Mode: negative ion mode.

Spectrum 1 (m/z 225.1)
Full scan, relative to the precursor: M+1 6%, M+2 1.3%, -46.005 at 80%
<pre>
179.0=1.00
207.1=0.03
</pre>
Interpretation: Tentative composition C7H13O8-. Eluted at 31.5 min. Collision energy 35.

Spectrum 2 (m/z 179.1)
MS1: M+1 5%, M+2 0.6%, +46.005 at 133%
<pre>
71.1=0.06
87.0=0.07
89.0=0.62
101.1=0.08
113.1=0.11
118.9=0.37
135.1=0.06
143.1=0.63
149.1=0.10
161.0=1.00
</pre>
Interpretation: Tentative composition C6H11O6-. This ion alone may not settle the call. Eluted at 30.9 min. Collision energy 35.

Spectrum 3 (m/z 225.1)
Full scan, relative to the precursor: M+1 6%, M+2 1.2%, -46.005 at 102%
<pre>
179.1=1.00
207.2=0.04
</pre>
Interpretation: Tentative composition C7H13O8-. This scan alone may not settle the call. Eluted at 35.0 min. Collision energy 35.

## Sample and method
Listed for the study as a whole: Jatropha curcas, blank sample
MS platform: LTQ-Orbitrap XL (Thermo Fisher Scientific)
Sample: organism: Jatropha curcas; isolate: KDRI2022_SE15_JC0004; tissue: fruit
Dataset: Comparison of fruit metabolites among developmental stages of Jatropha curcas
